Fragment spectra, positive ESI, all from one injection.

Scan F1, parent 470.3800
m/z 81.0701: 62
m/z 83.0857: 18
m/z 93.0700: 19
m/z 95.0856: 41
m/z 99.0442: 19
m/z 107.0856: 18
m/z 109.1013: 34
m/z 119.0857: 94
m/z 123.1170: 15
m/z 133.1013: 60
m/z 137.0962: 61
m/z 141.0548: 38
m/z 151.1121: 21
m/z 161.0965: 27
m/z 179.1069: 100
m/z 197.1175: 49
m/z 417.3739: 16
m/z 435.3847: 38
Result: By mass alone: 151.1121 C10H15O+, 123.1170 C9H15+, 119.0857 C9H11+, 109.1013 C8H13+, 107.0856 C8H11+, 95.0856 C7H11+, 93.0700 C7H9+, 83.0857 C6H11+, 81.0701 C6H9+. No formula scored well. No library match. tR 5.9 min.

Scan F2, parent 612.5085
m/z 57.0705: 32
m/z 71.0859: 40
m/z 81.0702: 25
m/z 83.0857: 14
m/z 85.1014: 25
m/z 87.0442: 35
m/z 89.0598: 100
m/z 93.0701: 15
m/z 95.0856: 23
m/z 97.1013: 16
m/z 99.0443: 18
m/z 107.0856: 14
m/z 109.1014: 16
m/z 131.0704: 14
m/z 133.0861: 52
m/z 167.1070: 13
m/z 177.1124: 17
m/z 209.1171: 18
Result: Tentatively CCCCCCCCCCCCCCCCOCCOCCOCCOCCOCCOCCOCCOCCO or a related isomer (C32H66O9, [M+NH4]+). Class: Organooxygen compounds. A better scan would help confirm this. Estimated probability 0.60. tR 5.9 min.
Peak assignments: 209.1171 C12H17O3+; 167.1070 C10H15O2+; 131.0704 C6H11O3+; 109.1014 C8H13+; 107.0856 C8H11+; 99.0443 C5H7O2+; 97.1013 C7H13+; 95.0856 C7H11+; 93.0701 C7H9+; 87.0442 C4H7O2+; 85.1014 C6H13+; 83.0857 C6H11+; 81.0702 C6H9+; 71.0859 C5H11+; 57.0705 C4H9+
Possible structures for C32H66O9 [M+NH4]+ (probability): CCCCCCCCCCCCCCCCOCCOCCOCCOCCOCCOCCOCCOCCO 0.60; something else 0.40

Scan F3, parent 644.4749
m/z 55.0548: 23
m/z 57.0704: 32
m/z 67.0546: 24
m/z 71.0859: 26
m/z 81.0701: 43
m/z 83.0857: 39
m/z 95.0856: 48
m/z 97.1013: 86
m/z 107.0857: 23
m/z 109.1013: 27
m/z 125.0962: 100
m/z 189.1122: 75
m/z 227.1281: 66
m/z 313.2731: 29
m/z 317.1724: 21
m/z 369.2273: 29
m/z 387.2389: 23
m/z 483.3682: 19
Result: Ion formula probably C35H66NO9+. A better scan would help confirm this. Estimated probability 0.73. tR 5.9 min.
Peak assignments: 483.3682 C28H51O6+; 387.2389 C20H35O7+; 369.2273 C20H33O6+; 313.2731 C19H37O3+; 227.1281 C12H19O4+; 189.1122 C9H17O4+; 109.1013 C8H13+; 107.0857 C8H11+; 97.1013 C7H13+; 95.0856 C7H11+; 83.0857 C6H11+; 81.0701 C6H9+; 71.0859 C5H11+; 67.0546 C5H7+; 57.0704 C4H9+; 55.0548 C4H7+

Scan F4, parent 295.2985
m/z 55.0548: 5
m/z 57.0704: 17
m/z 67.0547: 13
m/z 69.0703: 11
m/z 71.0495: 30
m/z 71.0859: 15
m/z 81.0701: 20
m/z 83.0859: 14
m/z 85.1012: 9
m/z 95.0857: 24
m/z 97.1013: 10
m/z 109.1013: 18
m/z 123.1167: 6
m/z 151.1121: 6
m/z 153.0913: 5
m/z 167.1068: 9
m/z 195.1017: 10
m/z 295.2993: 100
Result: Ion formula probably C20H39O+. Estimated probability 0.63. tR 5.9 min.
Peak assignments: 295.2993 C20H39O+ (precursor); 123.1167 C9H15+; 109.1013 C8H13+; 97.1013 C7H13+; 95.0857 C7H11+; 85.1012 C6H13+; 83.0859 C6H11+; 81.0701 C6H9+; 71.0859 C5H11+; 71.0495 C4H7O+; 69.0703 C5H9+; 67.0547 C5H7+; 57.0704 C4H9+; 55.0548 C4H7+

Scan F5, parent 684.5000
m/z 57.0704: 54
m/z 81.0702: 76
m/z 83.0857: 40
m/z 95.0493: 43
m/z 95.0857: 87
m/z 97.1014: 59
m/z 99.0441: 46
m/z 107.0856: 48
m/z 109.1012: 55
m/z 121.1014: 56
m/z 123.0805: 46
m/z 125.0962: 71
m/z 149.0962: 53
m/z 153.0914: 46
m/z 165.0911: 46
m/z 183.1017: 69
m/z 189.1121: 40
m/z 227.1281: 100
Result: By mass alone: 109.1012 C8H13+, 107.0856 C8H11+, 97.1014 C7H13+, 95.0857 C7H11+, 83.0857 C6H11+, 81.0702 C6H9+, 57.0704 C4H9+. No formula scored well. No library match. tR 6.0 min.

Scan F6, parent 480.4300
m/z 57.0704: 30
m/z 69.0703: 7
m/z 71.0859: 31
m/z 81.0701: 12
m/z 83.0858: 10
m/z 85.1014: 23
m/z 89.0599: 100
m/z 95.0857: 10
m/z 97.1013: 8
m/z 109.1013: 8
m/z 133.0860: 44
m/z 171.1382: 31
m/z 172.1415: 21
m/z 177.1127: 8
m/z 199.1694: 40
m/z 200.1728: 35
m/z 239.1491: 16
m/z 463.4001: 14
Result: Tentatively 2-[2-[2-[2-(2-hexadecoxyethoxy)ethoxy]ethoxy]ethoxy]ethanol, CCCCCCCCCCCCCCCCOCCOCCOCCOCCOCCO or a related isomer (C26H54O6, [M+NH4]+). Estimated probability 0.51. tR 6.0 min.
Peak assignments: 463.4001 C26H55O6+ (loss of NH3); 239.1491 C10H23O6+; 199.1694 C12H23O2+; 171.1382 C10H19O2+; 109.1013 C8H13+; 97.1013 C7H13+; 95.0857 C7H11+; 85.1014 C6H13+; 83.0858 C6H11+; 81.0701 C6H9+; 71.0859 C5H11+; 69.0703 C5H9+; 57.0704 C4H9+
Possible structures for C26H54O6 [M+NH4]+ (probability): 2-[2-[2-[2-(2-hexadecoxyethoxy)ethoxy]ethoxy]ethoxy]ethanol, CCCCCCCCCCCCCCCCOCCOCCOCCOCCOCCO 0.35; something else 0.65

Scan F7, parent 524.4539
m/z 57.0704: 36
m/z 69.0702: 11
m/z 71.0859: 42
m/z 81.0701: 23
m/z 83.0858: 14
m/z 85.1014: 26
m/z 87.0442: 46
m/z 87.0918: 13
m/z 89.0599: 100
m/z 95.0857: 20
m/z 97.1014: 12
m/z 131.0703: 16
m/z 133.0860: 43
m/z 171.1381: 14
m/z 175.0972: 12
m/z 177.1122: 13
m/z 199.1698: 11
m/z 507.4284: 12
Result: Ion formula probably C28H62NO7+. Estimated probability 0.54. tR 6.0 min.
Peak assignments: 507.4284 C28H59O7+ (loss of NH3); 199.1698 C12H23O2+; 175.0972 C8H15O4+; 171.1381 C10H19O2+; 131.0703 C6H11O3+; 97.1014 C7H13+; 95.0857 C7H11+; 87.0442 C4H7O2+; 85.1014 C6H13+; 83.0858 C6H11+; 81.0701 C6H9+; 71.0859 C5H11+; 69.0702 C5H9+; 57.0704 C4H9+
Possible structures for C28H58O7 [M+NH4]+ (probability): CCCCCCCCCCCCCCCCOCCOCCOCCOCCOCCOCCO 0.44; something else 0.56

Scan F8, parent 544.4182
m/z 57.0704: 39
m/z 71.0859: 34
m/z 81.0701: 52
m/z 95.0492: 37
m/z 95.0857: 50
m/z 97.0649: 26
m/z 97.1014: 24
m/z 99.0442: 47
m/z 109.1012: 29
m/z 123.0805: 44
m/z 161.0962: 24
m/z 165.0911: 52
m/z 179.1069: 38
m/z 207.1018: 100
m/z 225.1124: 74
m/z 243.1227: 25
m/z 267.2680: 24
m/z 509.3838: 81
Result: Likely formula C30H54O7 ([M+NH4]+, ion C30H58NO7+). Estimated probability 0.84. tR 6.0 min.
Peak assignments: 509.3838 C30H53O6+ (loss of H2O + NH3); 267.2680 C18H35O+; 243.1227 C12H19O5+; 225.1124 C12H17O4+; 207.1018 C12H15O3+; 179.1069 C11H15O2+; 165.0911 C10H13O2+; 161.0962 C11H13O+; 109.1012 C8H13+; 99.0442 C5H7O2+; 97.1014 C7H13+; 97.0649 C6H9O+; 95.0857 C7H11+; 95.0492 C6H7O+; 81.0701 C6H9+; 71.0859 C5H11+; 57.0704 C4H9+

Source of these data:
Sample origin: Homo sapiens
Acquired on: Q Exactive
Extract: ethanol-water (9:1)
Clinical group: healthy
Material: oral cavity
Method: C18 positive ESI, Q Exactive
Dataset: Amerindians UrbanizationGradient
Accession: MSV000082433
